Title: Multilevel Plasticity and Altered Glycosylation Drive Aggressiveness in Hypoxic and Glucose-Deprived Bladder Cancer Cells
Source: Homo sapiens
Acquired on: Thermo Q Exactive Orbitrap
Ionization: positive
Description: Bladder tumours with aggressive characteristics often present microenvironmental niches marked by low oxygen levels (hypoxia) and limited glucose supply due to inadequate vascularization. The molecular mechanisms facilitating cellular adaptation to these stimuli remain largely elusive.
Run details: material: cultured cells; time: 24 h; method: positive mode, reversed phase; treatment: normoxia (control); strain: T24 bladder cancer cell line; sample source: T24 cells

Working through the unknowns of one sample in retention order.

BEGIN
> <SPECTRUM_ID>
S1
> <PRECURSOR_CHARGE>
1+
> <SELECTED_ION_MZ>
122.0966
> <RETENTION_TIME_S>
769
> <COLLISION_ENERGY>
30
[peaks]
[62.930] 0.025
[105.070] 0.040 <C8H9+ (NH3 lost)>
[107.073] 0.162 <C7H9N+•>
[122.097] 1.000 <precursor>
END
Likely formula C8H11N ([M+H]+, ion C8H12N+).
Possible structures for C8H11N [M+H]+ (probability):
  3,5-Xylidine, Cc1cc(C)cc(N)c1 (30%)
  2,5-Xylidine, Cc1ccc(C)c(N)c1 (12%)
  3,4-Dimethylaniline, Cc1ccc(N)cc1C (11%)
  none of these (47%)

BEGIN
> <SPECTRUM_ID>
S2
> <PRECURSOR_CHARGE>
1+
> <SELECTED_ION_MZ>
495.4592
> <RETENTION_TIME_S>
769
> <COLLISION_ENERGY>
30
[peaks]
[55.055] 0.375 <C4H7+>
[57.071] 0.502 <C4H9+>
[62.991] 0.171 <CH3OS+>
[67.055] 0.445 <C5H7+>
[69.071] 0.781 <C5H9+>
[71.086] 0.408 <C5H11+>
[81.071] 0.892 <C6H9+>
[83.086] 0.585 <C6H11+>
[85.102] 0.191 <C6H13+>
[95.086] 0.773 <C7H11+>
[97.102] 0.468 <C7H13+>
[109.102] 0.473 <C8H13+>
[111.117] 0.159 <C8H15+>
[495.459] 1.000 <precursor>
END
Tentative composition C32H63OS+.

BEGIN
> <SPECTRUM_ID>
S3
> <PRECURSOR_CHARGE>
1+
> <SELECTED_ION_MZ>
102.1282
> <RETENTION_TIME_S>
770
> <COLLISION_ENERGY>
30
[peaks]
[58.066] 0.075 <C3H8N+ (C3H8 lost)>
[59.074] 0.018
[60.045] 0.005
[60.082] 0.005
[72.082] 0.029 <C4H10N+ (C2H6 lost)>
[74.061] 0.038
[74.097] 0.207 <C4H12N+ (C2H4 lost)>
[102.128] 1.000 <precursor>
END
[M+H]+ of C6H15N, probably Triethylamine, CCN(CC)CC.
Possible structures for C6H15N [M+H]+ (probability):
  Triethylamine, CCN(CC)CC (76%)
  none of these (24%)

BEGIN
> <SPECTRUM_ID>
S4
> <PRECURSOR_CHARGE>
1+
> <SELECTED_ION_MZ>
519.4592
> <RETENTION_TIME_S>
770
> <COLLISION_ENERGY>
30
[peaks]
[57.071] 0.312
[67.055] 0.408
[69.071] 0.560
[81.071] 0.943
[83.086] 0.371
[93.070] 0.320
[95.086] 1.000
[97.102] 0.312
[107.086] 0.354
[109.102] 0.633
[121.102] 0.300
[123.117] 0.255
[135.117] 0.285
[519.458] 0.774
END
By mass alone: 135.117 C10H15+, 123.117 C9H15+, 121.102 C9H13+, 109.102 C8H13+, 107.086 C8H11+, 97.102 C7H13+, 95.086 C7H11+, 93.070 C7H9+, 83.086 C6H11+, 81.071 C6H9+, 69.071 C5H9+, 67.055 C5H7+, 57.071 C4H9+. Tentative formulas, best first: C34H63OS+ 0.42.

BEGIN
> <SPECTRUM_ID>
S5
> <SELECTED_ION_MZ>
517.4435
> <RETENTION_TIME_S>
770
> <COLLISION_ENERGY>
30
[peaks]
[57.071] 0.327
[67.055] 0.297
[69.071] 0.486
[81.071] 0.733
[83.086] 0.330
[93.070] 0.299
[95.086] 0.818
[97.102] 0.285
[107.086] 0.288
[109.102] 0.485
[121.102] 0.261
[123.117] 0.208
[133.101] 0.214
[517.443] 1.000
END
Tentative formulas, best first: C34H61OS+ 0.52. Top candidate: [M+H]+ of C34H60OS. Assuming C34H61OS+: main product ions: 133.101 C10H13+, 123.117 C9H15+, 121.102 C9H13+, 109.102 C8H13+, 107.086 C8H11+, 97.102 C7H13+, 95.086 C7H11+, 93.070 C7H9+, 83.086 C6H11+, 81.071 C6H9+, 69.071 C5H9+, 67.055 C5H7+, 57.071 C4H9+.

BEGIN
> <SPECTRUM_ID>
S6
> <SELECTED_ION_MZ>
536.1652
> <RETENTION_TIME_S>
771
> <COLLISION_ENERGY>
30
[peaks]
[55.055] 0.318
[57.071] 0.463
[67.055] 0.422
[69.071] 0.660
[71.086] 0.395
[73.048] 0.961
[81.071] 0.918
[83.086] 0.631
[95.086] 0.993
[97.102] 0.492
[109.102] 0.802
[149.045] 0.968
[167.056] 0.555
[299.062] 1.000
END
Reads as siloxane background ion. The spectrum may be mixed.

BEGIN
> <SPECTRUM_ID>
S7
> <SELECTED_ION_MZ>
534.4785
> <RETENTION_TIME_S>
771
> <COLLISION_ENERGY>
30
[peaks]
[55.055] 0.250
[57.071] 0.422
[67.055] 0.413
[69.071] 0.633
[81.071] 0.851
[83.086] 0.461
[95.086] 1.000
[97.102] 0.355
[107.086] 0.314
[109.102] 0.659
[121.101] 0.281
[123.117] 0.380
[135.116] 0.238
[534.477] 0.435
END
By mass alone: 123.117 C9H15+, 121.101 C9H13+, 109.102 C8H13+, 107.086 C8H11+, 97.102 C7H13+, 95.086 C7H11+, 83.086 C6H11+, 81.071 C6H9+, 69.071 C5H9+, 67.055 C5H7+, 57.071 C4H9+, 55.055 C4H7+. Tentative formulas, best first: C36H60N3+ 0.12.

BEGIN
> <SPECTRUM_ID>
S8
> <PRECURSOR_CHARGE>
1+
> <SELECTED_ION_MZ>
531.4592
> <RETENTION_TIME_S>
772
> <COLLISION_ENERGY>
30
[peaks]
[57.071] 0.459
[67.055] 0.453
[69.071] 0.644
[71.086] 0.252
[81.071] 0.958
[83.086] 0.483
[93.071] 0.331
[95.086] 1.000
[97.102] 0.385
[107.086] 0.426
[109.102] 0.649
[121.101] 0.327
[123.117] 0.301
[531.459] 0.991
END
By mass alone: 123.117 C9H15+, 121.101 C9H13+, 109.102 C8H13+, 107.086 C8H11+, 97.102 C7H13+, 95.086 C7H11+, 93.071 C7H9+, 83.086 C6H11+, 81.071 C6H9+, 71.086 C5H11+, 69.071 C5H9+, 67.055 C5H7+, 57.071 C4H9+.
